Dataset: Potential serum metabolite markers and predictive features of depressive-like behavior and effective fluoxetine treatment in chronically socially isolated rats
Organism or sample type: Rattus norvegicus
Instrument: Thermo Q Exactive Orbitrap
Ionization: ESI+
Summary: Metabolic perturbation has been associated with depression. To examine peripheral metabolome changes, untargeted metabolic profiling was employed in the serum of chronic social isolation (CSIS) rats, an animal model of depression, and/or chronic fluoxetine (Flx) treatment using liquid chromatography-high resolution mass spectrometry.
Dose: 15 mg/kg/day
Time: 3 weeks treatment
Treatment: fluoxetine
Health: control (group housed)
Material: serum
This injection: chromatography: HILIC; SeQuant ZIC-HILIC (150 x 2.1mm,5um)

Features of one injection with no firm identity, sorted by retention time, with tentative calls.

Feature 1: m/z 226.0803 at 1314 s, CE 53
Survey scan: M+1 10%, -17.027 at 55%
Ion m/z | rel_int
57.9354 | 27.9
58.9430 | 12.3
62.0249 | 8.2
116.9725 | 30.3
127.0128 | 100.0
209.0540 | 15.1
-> Ion formula C12H15ClNO+; adduct and structure open. What was isolated is the M+2 isotope of that ion.

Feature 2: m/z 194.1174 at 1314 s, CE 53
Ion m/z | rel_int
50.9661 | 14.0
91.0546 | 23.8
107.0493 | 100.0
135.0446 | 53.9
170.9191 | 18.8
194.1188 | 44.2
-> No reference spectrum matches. No formula scored well. Precursor loses C3H9N to 135.0446.

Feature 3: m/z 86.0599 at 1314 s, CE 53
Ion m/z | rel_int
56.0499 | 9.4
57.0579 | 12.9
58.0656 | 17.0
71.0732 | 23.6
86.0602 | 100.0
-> C4H8NO+; most likely C4H7NO as [M+H]+. No structure assigned. (p = 0.87) The spectrum may be mixed.
Assigned peaks: 56.0499 C3H6N+ (loss of CH2O) | 58.0656 C3H8N+ (loss of CO) | 86.0602 C4H8NO+ (precursor)
Possible structures for C4H7NO [M+H]+ (probability): 2-Pyrrolidinone, OC1=NCCC1 0.13 | 1-(aziridin-1-yl)ethanone, CC(=O)N1CC1 0.04 | other 0.83

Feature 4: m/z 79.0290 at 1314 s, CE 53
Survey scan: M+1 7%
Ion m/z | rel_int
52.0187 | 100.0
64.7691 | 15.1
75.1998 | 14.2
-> Ion formula C4H3N2+; adduct and structure open. This scan alone may not settle the call. (p = 0.97).
Assigned peaks: 52.0187 C3H2N+ (loss of HCN)
Possible structures for C4H2N2 [M+H]+ (probability): fumaronitrile, N#CC=CC#N 0.30 | other 0.70

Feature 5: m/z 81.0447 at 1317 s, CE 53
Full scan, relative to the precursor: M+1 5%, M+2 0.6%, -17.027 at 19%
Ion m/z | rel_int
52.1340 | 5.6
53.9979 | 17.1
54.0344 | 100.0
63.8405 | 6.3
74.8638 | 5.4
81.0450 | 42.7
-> C4H5N2+; most likely C4H4N2 as [M+H]+. No structure assigned. (p = 0.88).
Assigned peaks: 54.0344 C3H4N+ (loss of HCN) | 81.0450 C4H5N2+ (precursor)
Possible structures for C4H4N2 [M+H]+ (probability): Pyrimidine, c1cncnc1 0.29 | Pyridazine, c1ccnnc1 0.07 | Pyrazine, c1cnccn1 0.07 | other 0.57

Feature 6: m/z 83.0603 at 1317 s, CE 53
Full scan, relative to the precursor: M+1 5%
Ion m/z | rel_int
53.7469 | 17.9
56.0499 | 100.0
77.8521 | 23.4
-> C4H7N2+; most likely C4H6N2 as [M+H]+. No structure assigned. This scan alone may not settle the call. (p = 0.90).
Assigned peaks: 56.0499 C3H6N+ (loss of HCN)
Possible structures for C4H6N2 [M+H]+ (probability): Fomepizole, Cc1cn[nH]c1 0.34 | 4-methylimidazole, Cc1cnc[nH]1 0.06 | other 0.60

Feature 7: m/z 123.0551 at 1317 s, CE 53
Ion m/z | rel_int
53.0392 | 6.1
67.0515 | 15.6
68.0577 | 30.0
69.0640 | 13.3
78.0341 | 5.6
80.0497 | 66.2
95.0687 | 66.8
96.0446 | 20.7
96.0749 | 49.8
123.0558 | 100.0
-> Ion formula C6H7N2O+; adduct and structure open. The spectrum may be mixed.

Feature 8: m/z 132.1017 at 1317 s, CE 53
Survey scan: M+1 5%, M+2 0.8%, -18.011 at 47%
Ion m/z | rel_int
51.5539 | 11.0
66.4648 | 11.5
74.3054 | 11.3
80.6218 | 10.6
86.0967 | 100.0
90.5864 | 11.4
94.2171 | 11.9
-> C6H14NO2+; most likely C6H13NO2 as [M+H]+. No structure assigned. Class: Carboxylic acids and derivatives. This scan alone may not settle the call. (p = 0.72).
Assigned peaks: 86.0967 C5H12N+ (loss of CH2O2)
Possible structures for C6H13NO2 [M+H]+ (probability): Isoleucine, CCC(C)C(N)C(=O)O 0.15 | Leucine, CC(C)CC(N)C(=O)O 0.04 | other 0.81

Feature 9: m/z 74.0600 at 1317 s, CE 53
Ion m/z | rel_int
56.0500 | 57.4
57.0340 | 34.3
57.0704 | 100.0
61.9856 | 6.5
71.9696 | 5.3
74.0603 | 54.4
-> Best ion formula, uncertain: C3H8NO+. This spectrum alone may not be enough to confirm it. The spectrum may be mixed.

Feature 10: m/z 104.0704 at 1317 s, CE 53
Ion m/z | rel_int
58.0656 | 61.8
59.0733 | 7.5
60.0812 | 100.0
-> C4H10NO2+; most likely C4H9NO2 as [M+H]+. No structure assigned. (p = 0.74) The spectrum may be mixed.
Assigned peaks: 58.0656 C3H8N+ (loss of CH2O2) | 60.0812 C3H10N+ (loss of CO2)

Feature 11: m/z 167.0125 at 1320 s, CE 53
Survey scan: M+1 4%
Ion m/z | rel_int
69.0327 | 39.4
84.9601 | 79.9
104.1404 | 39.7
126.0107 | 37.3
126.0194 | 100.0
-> Reads as inorganic or metal-containing ion. This scan alone may not settle the call. (p = 0.78)

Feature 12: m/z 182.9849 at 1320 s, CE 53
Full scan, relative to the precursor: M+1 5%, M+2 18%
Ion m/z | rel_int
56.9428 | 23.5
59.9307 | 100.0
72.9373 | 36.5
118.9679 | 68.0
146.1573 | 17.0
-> Reads as inorganic or metal-containing ion. (p = 0.80)

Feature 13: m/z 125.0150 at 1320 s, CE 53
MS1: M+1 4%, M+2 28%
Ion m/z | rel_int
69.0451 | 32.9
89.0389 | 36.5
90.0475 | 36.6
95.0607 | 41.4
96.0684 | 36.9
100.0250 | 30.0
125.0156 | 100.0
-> Ion formula C7H6Cl+; adduct and structure open. This scan alone may not settle the call.

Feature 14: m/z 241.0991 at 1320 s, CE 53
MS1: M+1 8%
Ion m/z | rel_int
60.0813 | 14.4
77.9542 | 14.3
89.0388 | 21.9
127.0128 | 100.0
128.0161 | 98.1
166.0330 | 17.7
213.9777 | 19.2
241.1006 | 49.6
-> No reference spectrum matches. No formula scored well.

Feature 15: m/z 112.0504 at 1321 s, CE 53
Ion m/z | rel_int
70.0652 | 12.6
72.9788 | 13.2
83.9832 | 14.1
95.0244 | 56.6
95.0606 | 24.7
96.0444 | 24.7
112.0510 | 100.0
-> C4H6N3O+; most likely C4H5N3O as [M+H]+. No structure assigned.

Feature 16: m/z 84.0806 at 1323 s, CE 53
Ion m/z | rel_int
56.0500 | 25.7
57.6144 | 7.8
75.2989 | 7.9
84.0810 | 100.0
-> Ion formula C5H10N+; adduct and structure open. This scan alone may not settle the call. (p = 0.98) The spectrum may be mixed.
Assigned peaks: 56.0500 C3H6N+ (loss of C2H4) | 84.0810 C5H10N+ (precursor)

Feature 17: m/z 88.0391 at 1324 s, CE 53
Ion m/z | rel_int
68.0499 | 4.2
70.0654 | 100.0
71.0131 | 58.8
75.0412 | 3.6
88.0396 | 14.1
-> Ion formula C3H6NO2+; adduct and structure open. The spectrum may be mixed.

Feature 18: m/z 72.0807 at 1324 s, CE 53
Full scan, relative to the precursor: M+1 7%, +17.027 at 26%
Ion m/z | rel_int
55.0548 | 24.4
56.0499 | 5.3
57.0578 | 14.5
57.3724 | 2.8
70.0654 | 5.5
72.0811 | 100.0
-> Ion formula C4H10N+; adduct and structure open. (p = 1.00).
Assigned peaks: 55.0548 C4H7+ (loss of NH3) | 56.0499 C3H6N+ (loss of CH4) | 72.0811 C4H10N+ (precursor)

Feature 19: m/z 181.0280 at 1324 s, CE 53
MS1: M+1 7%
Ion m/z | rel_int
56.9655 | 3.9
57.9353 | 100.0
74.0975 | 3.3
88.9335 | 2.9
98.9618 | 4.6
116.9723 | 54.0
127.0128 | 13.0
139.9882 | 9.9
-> Reads as inorganic or metal-containing ion. (p = 0.80)

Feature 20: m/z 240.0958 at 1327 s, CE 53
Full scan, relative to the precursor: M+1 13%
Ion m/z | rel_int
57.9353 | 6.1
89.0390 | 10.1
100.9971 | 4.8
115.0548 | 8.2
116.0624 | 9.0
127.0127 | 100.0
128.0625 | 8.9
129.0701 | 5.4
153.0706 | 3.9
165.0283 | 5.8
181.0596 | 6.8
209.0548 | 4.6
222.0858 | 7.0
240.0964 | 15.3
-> Ion formula C13H17ClNO+; adduct and structure open. What was isolated is the M+2 isotope of that ion.

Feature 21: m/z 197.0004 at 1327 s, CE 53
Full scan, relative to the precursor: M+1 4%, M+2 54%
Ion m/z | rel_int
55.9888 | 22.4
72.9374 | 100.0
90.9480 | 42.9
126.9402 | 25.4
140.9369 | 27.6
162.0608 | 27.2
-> Reads as inorganic or metal-containing ion. (p = 0.65)

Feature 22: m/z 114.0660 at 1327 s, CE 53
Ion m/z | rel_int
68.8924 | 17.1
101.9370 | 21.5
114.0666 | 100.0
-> Ion formula C4H8N3O+; adduct and structure open. This scan alone may not settle the call. The spectrum may be mixed.

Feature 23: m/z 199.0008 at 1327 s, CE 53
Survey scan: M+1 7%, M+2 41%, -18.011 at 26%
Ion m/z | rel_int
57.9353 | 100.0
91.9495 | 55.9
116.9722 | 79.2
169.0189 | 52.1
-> Reads as inorganic or metal-containing ion. (p = 0.65)

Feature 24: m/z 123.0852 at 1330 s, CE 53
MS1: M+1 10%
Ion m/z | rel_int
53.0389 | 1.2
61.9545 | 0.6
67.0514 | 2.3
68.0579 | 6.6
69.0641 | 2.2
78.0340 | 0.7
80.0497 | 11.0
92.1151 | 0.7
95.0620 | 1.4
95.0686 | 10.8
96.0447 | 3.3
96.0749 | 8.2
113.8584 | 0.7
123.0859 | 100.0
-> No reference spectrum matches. No formula scored well. Precursor loses HCN to 96.0749.

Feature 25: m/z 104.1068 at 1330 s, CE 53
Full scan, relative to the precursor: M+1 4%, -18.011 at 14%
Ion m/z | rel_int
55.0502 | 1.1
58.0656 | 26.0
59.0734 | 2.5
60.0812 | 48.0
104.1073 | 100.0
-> Tentatively Choline, C[N+](C)(C)CCO (C5H14NO, [M]+). Class: Organonitrogen compounds. (p = 0.67).
Assigned peaks: 58.0656 C3H8N+ (loss of C2H6O) | 60.0812 C3H10N+ (loss of C2H4O) | 104.1073 C5H14NO+ (precursor)
Possible structures for C5H14NO [M]+ (probability): Choline, C[N+](C)(C)CCO 0.67 | other 0.33

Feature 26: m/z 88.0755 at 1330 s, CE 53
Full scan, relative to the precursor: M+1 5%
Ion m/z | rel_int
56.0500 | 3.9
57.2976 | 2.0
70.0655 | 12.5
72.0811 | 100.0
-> C4H10NO+; most likely C4H9NO as [M+H]+. No structure assigned.

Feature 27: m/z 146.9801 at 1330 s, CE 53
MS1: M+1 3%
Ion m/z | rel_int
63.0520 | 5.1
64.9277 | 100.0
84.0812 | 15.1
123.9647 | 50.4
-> Reads as inorganic or metal-containing ion. (p = 0.80)

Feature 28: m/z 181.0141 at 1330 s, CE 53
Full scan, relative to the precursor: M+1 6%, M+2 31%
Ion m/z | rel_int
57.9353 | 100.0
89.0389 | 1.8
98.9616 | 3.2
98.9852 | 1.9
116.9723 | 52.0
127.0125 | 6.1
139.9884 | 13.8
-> Reads as inorganic or metal-containing ion. (p = 0.80)

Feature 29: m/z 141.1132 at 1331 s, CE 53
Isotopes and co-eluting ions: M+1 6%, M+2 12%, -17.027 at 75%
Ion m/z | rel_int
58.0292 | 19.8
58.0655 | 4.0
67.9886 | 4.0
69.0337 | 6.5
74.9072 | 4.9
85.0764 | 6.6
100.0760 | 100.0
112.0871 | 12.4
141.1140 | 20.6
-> Ion formula C6H13N4+; adduct and structure open. Much of the strong signal is not assigned to this ion.
